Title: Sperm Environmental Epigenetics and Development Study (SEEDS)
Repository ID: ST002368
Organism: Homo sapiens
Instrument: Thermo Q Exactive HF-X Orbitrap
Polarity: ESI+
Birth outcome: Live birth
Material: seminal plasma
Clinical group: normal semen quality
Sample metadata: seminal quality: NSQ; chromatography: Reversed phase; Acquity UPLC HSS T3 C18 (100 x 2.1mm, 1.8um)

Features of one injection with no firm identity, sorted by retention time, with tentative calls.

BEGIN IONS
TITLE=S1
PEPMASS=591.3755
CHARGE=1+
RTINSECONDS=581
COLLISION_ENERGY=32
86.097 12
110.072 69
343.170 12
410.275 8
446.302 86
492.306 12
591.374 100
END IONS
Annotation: Fragments with one fitting formula: 110.072 C5H8N3+, 86.097 C5H12N+. Possible markers: 110.072 (histidine immonium).

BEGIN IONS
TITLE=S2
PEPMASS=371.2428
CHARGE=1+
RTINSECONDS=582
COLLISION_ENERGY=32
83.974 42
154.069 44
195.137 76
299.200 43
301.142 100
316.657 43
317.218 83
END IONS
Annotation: Tentative composition C20H35O6+. The spectrum may be mixed.

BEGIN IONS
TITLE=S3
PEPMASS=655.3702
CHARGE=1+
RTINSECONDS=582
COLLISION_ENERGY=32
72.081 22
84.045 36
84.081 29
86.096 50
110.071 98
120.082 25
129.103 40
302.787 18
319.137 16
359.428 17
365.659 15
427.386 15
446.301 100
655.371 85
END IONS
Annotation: Fragments with one fitting formula: 110.071 C5H8N3+, 86.096 C5H12N+, 84.081 C5H10N+, 84.045 C4H6NO+. Possible markers: 110.071 (histidine immonium), 86.096 (leucine or isoleucine immonium), 84.081 (lysine or pipecolate immonium).

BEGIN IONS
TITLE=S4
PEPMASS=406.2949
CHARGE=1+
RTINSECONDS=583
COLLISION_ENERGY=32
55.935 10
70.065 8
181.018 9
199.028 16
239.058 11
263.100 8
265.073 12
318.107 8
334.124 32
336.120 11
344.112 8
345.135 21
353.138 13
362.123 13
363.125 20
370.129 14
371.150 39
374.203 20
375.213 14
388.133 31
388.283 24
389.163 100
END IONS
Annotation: Tentative composition C24H40NO4+. This scan alone may not settle the call. Much of the strong signal is not assigned to this ion. The spectrum may be mixed.

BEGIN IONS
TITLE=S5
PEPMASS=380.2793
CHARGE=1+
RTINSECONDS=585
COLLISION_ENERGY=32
71.085 1 C5H11+
95.062 1
95.077 1
99.080 1 C6H11O+
138.092 1 C8H12NO+
152.107 2 C9H14NO+
153.115 1
166.123 1 C10H16NO+
208.170 1 C13H22NO+
248.163 1
266.174 3
362.269 3 C22H36NO3+ (H2O lost)
380.280 100 precursor
END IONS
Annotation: Composition C22H38NO4+; not identified further.

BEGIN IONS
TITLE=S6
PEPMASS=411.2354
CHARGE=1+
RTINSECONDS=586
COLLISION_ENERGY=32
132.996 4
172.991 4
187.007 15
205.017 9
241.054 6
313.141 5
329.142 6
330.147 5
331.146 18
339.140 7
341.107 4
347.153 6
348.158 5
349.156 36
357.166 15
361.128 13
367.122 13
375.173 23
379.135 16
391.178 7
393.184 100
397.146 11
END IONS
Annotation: Tentative composition C20H36NaO7+. This ion alone may not settle the call. Much of the strong signal is not assigned to this ion.

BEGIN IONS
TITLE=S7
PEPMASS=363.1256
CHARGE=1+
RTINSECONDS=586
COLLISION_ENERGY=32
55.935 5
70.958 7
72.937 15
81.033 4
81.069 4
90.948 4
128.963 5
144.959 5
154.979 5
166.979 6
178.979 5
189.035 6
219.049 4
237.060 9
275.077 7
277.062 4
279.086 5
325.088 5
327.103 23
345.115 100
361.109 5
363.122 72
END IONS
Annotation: Probably not a sample metabolite as such: iron adduct ion, FeC15H30NO3Cl+.

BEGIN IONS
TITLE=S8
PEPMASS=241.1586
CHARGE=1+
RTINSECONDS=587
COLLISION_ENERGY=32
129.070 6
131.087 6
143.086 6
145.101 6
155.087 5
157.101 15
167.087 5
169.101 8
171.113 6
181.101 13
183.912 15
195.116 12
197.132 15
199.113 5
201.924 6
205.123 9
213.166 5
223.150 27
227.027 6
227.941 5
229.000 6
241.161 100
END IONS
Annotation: Neutral losses: C2H6O to 195.116. Fragments with one fitting formula: 169.101 C13H13+, 157.101 C12H13+, 145.101 C11H13+, 143.086 C11H11+, 129.070 C10H9+.

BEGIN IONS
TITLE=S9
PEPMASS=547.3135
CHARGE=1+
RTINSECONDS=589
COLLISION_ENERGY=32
83.061 2
110.071 100 C5H8N3+
138.066 5 C6H8N3O+
195.090 10 C10H13NO3+•
213.098 59
213.143 3
283.031 2
299.200 2
426.273 3
444.289 14
529.306 4
547.314 75 precursor
END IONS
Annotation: C28H43N4O7+; most likely C28H42N4O7 as [M+H]+. No structure assigned. This scan alone may not settle the call.

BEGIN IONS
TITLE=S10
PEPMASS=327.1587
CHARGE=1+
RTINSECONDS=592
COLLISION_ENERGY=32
98.984 11
129.070 10 C10H9+
143.086 17 C11H11+
167.086 8 C13H11+
171.080 19
181.102 10 C14H13+
183.080 10 C13H11O+
185.096 22 C13H13O+
201.089 9
213.091 47 C14H13O2+
221.132 9 C17H17+
223.112 14 C16H15O+
231.102 21 C14H15O3+ (C6H8O lost)
241.122 17 C16H17O2+ (C4H6O2 lost)
249.128 15 C18H17O+ (C2H6O3 lost)
263.145 17
267.137 9 C18H19O2+ (C2H4O2 lost)
273.128 11 C20H17O+ (3 H2O lost)
281.153 17 C19H21O2+ (CH2O2 lost)
291.139 22 C20H19O2+ (2 H2O lost)
309.147 54
327.161 100 precursor
END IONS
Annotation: Composition C20H23O4+; not identified further.

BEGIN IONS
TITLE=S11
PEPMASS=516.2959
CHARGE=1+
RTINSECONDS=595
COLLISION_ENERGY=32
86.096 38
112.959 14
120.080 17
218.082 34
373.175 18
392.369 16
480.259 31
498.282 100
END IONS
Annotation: Tentative composition C29H42NO7+. This scan alone may not settle the call.

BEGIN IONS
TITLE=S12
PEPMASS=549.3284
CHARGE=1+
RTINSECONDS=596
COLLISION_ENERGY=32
61.033 3
67.054 4 C5H7+
79.055 2
81.070 5 C6H9+
93.070 4 C7H9+
95.086 5 C7H11+
107.085 3
110.071 28 C5H8N3+
136.087 18 C7H10N3+
149.133 3 C11H17+
156.077 6 C6H10N3O2+
195.087 3 C8H11N4O2+
213.098 12 C8H13N4O3+
218.167 3
239.117 4
277.219 5
410.279 3
428.290 67 C25H38N3O3+
446.302 22 C25H40N3O4+
513.302 4
531.319 51 C28H43N4O6+ (H2O lost)
549.328 100 precursor
END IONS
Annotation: C28H45N4O7+; most likely C28H44N4O7 as [M+H]+. No structure assigned.

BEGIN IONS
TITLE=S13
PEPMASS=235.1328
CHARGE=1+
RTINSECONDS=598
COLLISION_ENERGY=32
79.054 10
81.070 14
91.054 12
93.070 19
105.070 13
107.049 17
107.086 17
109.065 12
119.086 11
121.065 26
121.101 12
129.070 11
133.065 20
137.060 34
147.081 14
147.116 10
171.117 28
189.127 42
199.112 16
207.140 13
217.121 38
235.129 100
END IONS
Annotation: Neutral losses: H2O to 217.121, 2 H2O to 199.112, CH2O2 to 189.127, CH2O2 + H2O to 171.117. Fragments with one fitting formula: 171.117 C13H15+, 137.060 C8H9O2+, 129.070 C10H9+, 121.101 C9H13+, 121.065 C8H9O+, 119.086 C9H11+, 109.065 C7H9O+, 107.086 C8H11+, 107.049 C7H7O+, 105.070 C8H9+, 93.070 C7H9+, 91.054 C7H7+, 81.070 C6H9+, 79.054 C6H7+. Possible markers: 91.054 (benzyl or tropylium).

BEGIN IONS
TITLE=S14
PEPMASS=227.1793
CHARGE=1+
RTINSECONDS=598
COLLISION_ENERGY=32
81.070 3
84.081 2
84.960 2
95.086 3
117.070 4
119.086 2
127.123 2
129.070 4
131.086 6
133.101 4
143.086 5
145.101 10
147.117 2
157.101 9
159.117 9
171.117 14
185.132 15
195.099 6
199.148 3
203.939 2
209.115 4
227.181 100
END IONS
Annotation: Neutral losses: C2H4 to 199.148, C3H6 to 185.132, C4H8 to 171.117, C5H8 to 159.117. Fragments with one fitting formula: 171.117 C13H15+, 159.117 C12H15+, 157.101 C12H13+, 147.117 C11H15+, 145.101 C11H13+, 133.101 C10H13+, 131.086 C10H11+, 129.070 C10H9+, 119.086 C9H11+, 117.070 C9H9+, 95.086 C7H11+, 81.070 C6H9+.

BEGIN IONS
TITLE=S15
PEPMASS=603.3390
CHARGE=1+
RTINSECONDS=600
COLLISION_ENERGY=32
67.033 3
83.060 2 C4H7N2+
95.060 3 C5H7N2+
110.071 35 C5H8N3+
122.072 4 C6H8N3+
156.077 13 C6H10N3O2+
166.061 3 C7H8N3O2+
176.082 15 C9H10N3O+
204.076 3 C10H10N3O2+
221.103 20 C10H13N4O2+
249.098 15 C11H13N4O3+
267.109 9
410.279 2
428.293 3
446.301 18 C25H40N3O4+
492.307 8 C26H42N3O6+
502.294 2
539.320 5 C27H45N3O8+•
557.335 14 C30H45N4O6+ (CH2O2 lost)
567.318 7 C31H43N4O6+ (2 H2O lost)
585.329 23 C31H45N4O7+ (H2O lost)
603.340 100 precursor
END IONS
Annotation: Tentative composition C31H47N4O8+.

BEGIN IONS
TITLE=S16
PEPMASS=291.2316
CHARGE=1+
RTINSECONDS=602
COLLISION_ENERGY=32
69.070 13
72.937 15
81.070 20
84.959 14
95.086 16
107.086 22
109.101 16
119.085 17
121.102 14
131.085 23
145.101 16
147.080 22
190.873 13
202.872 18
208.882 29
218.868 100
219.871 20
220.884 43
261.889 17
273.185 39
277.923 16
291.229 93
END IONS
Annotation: Fragments with one fitting formula: 145.101 C11H13+, 131.085 C10H11+, 109.101 C8H13+, 107.086 C8H11+, 95.086 C7H11+, 81.070 C6H9+, 69.070 C5H9+.

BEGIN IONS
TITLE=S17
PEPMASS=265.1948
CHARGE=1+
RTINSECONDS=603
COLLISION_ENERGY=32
67.054 15 C5H7+
81.070 11 C6H9+
93.070 12 C7H9+
95.086 17 C7H11+
105.070 13 C8H9+
107.086 10 C8H11+
109.101 16 C8H13+
117.070 11 C9H9+
119.085 12 C9H11+
121.065 11
121.101 11 C9H13+
131.086 25 C10H11+
133.102 8 C10H13+
135.081 11
145.101 14 C11H13+
149.096 12
187.148 48 C14H19+ (C6H6 lost)
201.165 10
211.147 9
219.174 18
229.158 18
247.169 100
END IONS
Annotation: Composition C20H25+; not identified further. This scan alone may not settle the call. The spectrum may be mixed.

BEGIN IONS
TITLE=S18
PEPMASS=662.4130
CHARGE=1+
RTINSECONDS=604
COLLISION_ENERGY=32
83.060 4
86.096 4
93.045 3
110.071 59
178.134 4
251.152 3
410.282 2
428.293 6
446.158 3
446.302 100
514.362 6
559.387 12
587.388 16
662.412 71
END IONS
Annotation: Fragments with one fitting formula: 110.071 C5H8N3+. Possible markers: 110.071 (histidine immonium). Ranked ion formulas (unconfirmed): C34H56N5O8+, score 0.10.

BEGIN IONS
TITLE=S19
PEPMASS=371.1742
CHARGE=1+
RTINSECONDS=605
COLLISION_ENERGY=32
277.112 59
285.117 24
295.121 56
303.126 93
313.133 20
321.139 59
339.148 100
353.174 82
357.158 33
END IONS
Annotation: Reads as metal adduct ion. The spectrum may be mixed.

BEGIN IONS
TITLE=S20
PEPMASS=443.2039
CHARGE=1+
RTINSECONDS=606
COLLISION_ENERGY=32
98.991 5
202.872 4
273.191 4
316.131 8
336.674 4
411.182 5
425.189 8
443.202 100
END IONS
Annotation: Tentative composition C23H32NaO7+. This scan alone may not settle the call.

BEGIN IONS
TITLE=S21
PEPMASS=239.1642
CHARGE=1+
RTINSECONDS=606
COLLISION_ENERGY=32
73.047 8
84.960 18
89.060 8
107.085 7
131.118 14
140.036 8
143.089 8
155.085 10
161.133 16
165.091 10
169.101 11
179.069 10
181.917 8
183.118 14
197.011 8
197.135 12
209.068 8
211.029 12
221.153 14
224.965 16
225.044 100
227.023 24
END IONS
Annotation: Composition C14H23O3+; not identified further. This scan alone may not settle the call. The spectrum may be mixed.

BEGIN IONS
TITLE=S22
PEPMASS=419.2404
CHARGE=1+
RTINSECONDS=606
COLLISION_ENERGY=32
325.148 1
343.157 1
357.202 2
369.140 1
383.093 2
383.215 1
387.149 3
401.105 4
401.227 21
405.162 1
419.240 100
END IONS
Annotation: Tentative composition C22H36NaO6+. This scan alone may not settle the call.
